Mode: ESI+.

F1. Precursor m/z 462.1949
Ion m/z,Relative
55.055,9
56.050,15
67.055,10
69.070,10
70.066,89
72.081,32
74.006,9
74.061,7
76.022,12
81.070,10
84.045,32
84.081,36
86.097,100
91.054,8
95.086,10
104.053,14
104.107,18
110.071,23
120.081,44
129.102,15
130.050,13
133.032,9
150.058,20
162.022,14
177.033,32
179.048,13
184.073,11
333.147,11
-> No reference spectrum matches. No formula scored well. Fragments with one fitting formula: 130.050 C5H8NO3+, 120.081 C8H10N+, 110.071 C5H8N3+, 104.107 C5H14NO+, 95.086 C7H11+, 91.054 C7H7+, 86.097 C5H12N+, 84.081 C5H10N+, 84.045 C4H6NO+, 81.070 C6H9+, 74.061 C3H8NO+, 72.081 C4H10N+, 70.066 C4H8N+, 69.070 C5H9+, 67.055 C5H7+, 56.050 C3H6N+, 55.055 C4H7+. Commonly read as 120.081 (phenylalanine immonium), 110.071 (histidine immonium), 104.107 (choline), though other structures fit. tR 2.4 min.

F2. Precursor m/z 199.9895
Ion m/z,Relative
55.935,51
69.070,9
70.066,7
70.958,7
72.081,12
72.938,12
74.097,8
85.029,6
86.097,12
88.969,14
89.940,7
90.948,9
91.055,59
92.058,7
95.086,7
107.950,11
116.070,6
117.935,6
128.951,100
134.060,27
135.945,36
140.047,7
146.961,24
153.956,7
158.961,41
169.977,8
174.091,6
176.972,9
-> Likely inorganic or metal-containing ion. (p = 0.80). tR 2.4 min.

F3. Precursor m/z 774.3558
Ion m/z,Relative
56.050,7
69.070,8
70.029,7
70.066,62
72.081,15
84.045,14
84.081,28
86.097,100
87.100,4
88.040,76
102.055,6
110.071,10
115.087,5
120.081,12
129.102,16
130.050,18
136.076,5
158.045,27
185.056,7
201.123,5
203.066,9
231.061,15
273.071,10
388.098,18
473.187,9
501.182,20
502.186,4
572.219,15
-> Best ion formula, uncertain: C32H52N7O15+. A better scan would help confirm this. (p = 0.63). tR 2.4 min.
Fragment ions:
- 231.061: C8H11N2O6+
- 203.066: C7H11N2O5+
- 201.123: C9H17N2O3+
- 185.056: C7H9N2O4+
- 158.045: C6H8NO4+
- 136.076: C8H10NO+
- 130.050: C5H8NO3+
- 129.102: C6H13N2O+
- 120.081: C8H10N+
- 115.087: C5H11N2O+
- 110.071: C5H8N3+
- 102.055: C4H8NO2+
- 88.040: C3H6NO2+
- 86.097: C5H12N+
- 84.081: C5H10N+
- 84.045: C4H6NO+
- 72.081: C4H10N+
- 70.066: C4H8N+
- 70.029: C3H4NO+
- 69.070: C5H9+
- 56.050: C3H6N+

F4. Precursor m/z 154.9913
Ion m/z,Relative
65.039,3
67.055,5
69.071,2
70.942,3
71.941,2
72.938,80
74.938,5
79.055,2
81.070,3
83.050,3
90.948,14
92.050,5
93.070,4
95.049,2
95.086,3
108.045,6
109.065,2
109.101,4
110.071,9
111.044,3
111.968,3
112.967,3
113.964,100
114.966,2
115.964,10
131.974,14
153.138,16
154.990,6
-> Probably not a sample metabolite as such: iron adduct ion, FeC4H7N2O+. (p = 0.94). tR 2.4 min.

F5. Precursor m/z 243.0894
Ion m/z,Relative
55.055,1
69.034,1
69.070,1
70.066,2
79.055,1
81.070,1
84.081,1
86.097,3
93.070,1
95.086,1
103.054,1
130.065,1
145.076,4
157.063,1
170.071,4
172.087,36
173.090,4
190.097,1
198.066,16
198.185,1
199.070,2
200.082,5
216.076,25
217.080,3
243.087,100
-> Likely lumichrome, Cc1cc2nc3[nH]c(=O)[nH]c(=O)c3nc2cc1C (C12H10N4O2, [M+H]+). Likely class: Pteridines and derivatives. (p = 0.87). tR 2.4 min.
Structure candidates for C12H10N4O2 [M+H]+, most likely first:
- 0.87 lumichrome, Cc1cc2nc3[nH]c(=O)[nH]c(=O)c3nc2cc1C
- 0.13 other
Fragment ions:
- 243.087: C12H11N4O2+ precursor
- 216.076: C11H10N3O2+ loss of HCN
- 200.082: C11H10N3O+ loss of HNCO
- 198.066: C11H8N3O+ loss of CH3NO
- 172.087: C10H10N3+ loss of C2HNO2
- 170.071: C10H8N3+ loss of C2H3NO2
- 145.076: C9H9N2+ loss of C3H2N2O2

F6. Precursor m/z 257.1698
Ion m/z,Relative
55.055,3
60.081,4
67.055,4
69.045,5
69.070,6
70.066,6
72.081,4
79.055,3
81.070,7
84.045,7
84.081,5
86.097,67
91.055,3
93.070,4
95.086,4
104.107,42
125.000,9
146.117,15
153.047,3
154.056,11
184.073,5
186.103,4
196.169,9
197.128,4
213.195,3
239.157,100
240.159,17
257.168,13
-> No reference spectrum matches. No formula scored well. Fragments with one fitting formula: 104.107 C5H14NO+, 86.097 C5H12N+, 84.045 C4H6NO+, 81.070 C6H9+, 70.066 C4H8N+, 69.070 C5H9+. Commonly read as 104.107 (choline), though other structures fit. tR 2.4 min.

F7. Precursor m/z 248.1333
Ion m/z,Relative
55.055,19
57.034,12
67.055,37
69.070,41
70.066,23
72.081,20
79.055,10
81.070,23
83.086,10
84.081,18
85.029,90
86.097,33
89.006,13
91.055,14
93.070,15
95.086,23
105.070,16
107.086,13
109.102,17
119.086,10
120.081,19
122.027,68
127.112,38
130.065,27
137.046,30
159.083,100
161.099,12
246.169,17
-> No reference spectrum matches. No formula scored well. Fragments with one fitting formula: 109.102 C8H13+, 95.086 C7H11+, 86.097 C5H12N+, 85.029 C4H5O2+, 84.081 C5H10N+, 83.086 C6H11+, 81.070 C6H9+, 72.081 C4H10N+, 70.066 C4H8N+, 69.070 C5H9+, 67.055 C5H7+, 57.034 C3H5O+, 55.055 C4H7+. Commonly read as 86.097 (leucine or isoleucine immonium), 84.081 (lysine or pipecolate immonium), 70.066 (proline immonium), though other structures fit. tR 2.4 min.

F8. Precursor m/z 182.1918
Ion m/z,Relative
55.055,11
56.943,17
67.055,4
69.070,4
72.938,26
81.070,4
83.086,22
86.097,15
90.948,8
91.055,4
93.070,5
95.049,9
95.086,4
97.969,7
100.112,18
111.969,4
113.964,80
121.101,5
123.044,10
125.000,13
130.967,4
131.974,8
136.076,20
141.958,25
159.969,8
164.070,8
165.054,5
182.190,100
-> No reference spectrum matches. No formula scored well. Fragments with one fitting formula: 100.112 C6H14N+, 95.086 C7H11+, 86.097 C5H12N+, 83.086 C6H11+, 81.070 C6H9+, 55.055 C4H7+. Commonly read as 86.097 (leucine or isoleucine immonium), though other structures fit. tR 2.4 min.

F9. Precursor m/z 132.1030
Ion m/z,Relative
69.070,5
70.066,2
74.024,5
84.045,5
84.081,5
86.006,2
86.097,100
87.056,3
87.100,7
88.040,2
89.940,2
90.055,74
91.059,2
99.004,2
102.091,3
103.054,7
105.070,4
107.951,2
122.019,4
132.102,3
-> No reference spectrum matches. No formula scored well. Losses from the precursor: C3H6 to 90.055, CH2O2 to 86.097. Fragments with one fitting formula: 90.055 C3H8NO2+, 86.097 C5H12N+, 74.024 C2H4NO2+, 69.070 C5H9+. Commonly read as 86.097 (leucine or isoleucine immonium), though other structures fit. tR 2.4 min.

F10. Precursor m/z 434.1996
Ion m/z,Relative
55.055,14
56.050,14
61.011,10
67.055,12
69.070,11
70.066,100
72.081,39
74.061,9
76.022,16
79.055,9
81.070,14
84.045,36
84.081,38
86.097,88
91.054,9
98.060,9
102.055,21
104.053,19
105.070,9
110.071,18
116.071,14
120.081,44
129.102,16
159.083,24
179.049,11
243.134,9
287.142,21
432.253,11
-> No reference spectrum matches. No formula scored well. Fragments with one fitting formula: 120.081 C8H10N+, 116.071 C5H10NO2+, 110.071 C5H8N3+, 105.070 C8H9+, 102.055 C4H8NO2+, 98.060 C5H8NO+, 91.054 C7H7+, 86.097 C5H12N+, 84.081 C5H10N+, 84.045 C4H6NO+, 81.070 C6H9+, 79.055 C6H7+, 74.061 C3H8NO+, 72.081 C4H10N+, 70.066 C4H8N+, 69.070 C5H9+, 67.055 C5H7+, 56.050 C3H6N+, 55.055 C4H7+. Commonly read as 120.081 (phenylalanine immonium), 110.071 (histidine immonium), 86.097 (leucine or isoleucine immonium), though other structures fit. tR 2.4 min.

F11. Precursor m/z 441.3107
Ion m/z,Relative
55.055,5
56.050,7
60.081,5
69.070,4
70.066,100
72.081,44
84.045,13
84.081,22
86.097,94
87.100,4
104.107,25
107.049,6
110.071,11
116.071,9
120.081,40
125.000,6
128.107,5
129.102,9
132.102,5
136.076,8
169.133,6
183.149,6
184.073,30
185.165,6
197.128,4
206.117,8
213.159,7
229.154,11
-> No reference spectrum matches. Candidate ion formulas, none certain: C27H41N2O3+ (90% of fragment height). Top candidate: [M+H]+ of C27H40N2O3. Assuming C27H41N2O3+: peaks explained: 229.154 C11H21N2O3+, 213.159 C11H21N2O2+, 206.117 C12H16NO2+, 197.128 C10H17N2O2+, 185.165 C10H21N2O+, 183.149 C10H19N2O+, 169.133 C9H17N2O+, 136.076 C8H10NO+, 132.102 C6H14NO2+, 129.102 C6H13N2O+, 128.107 C7H14NO+, 120.081 C8H10N+, 116.071 C5H10NO2+, 107.049 C7H7O+, 104.107 C5H14NO+, 86.097 C5H12N+, 84.081 C5H10N+, 84.045 C4H6NO+, 72.081 C4H10N+, 70.066 C4H8N+, 69.070 C5H9+, 60.081 C3H10N+, 56.050 C3H6N+, 55.055 C4H7+. tR 2.4 min.

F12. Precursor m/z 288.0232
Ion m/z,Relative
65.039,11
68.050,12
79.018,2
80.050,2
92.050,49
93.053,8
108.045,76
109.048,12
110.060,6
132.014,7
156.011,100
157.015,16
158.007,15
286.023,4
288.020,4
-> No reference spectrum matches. No formula scored well. Fragments with one fitting formula: 108.045 C6H6NO+, 68.050 C4H6N+, 65.039 C5H5+. tR 2.4 min.

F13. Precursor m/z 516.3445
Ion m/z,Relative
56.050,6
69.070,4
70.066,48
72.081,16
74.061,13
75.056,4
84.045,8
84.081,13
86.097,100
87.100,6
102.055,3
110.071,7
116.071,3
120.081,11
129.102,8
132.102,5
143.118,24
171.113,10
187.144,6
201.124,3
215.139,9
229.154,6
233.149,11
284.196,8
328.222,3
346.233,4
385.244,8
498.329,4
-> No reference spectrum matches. Candidate ion formulas, none certain: C29H46N3O5+ (89% of fragment height). Fragments with one fitting formula: 120.081 C8H10N+, 110.071 C5H8N3+, 86.097 C5H12N+, 84.081 C5H10N+, 84.045 C4H6NO+, 74.061 C3H8NO+, 72.081 C4H10N+, 70.066 C4H8N+, 56.050 C3H6N+. Commonly read as 86.097 (leucine or isoleucine immonium), 70.066 (proline immonium), though other structures fit. tR 2.4 min.

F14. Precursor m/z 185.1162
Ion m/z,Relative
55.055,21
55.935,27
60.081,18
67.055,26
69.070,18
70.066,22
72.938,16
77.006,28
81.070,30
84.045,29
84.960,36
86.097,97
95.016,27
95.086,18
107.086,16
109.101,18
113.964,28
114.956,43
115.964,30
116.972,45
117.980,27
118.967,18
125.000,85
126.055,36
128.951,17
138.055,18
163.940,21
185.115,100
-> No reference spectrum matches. No formula scored well. Fragments with one fitting formula: 109.101 C8H13+, 107.086 C8H11+, 95.086 C7H11+, 81.070 C6H9+, 69.070 C5H9+, 67.055 C5H7+, 60.081 C3H10N+, 55.055 C4H7+. tR 2.4 min.

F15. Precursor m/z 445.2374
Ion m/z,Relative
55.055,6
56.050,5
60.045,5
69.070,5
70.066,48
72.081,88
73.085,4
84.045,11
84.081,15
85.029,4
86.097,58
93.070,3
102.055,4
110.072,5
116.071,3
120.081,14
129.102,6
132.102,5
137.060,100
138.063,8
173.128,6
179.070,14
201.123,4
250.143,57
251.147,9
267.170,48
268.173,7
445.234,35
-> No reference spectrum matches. Candidate ion formulas, none certain: C21H37N2O6S+ (94% of fragment height). Fragments with one fitting formula: 120.081 C8H10N+, 110.072 C5H8N3+, 86.097 C5H12N+, 84.081 C5H10N+, 84.045 C4H6NO+, 72.081 C4H10N+, 70.066 C4H8N+, 69.070 C5H9+, 60.045 C2H6NO+, 56.050 C3H6N+, 55.055 C4H7+. Commonly read as 84.081 (lysine or pipecolate immonium), 70.066 (proline immonium), though other structures fit. tR 2.4 min.

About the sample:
Acquired on: Q Exactive Plus
Preparation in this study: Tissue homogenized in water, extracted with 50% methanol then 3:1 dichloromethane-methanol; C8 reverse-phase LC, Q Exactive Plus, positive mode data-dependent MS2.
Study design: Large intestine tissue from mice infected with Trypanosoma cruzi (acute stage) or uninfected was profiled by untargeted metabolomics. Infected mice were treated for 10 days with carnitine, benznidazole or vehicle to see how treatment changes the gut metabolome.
Run type: pooled QC
Method: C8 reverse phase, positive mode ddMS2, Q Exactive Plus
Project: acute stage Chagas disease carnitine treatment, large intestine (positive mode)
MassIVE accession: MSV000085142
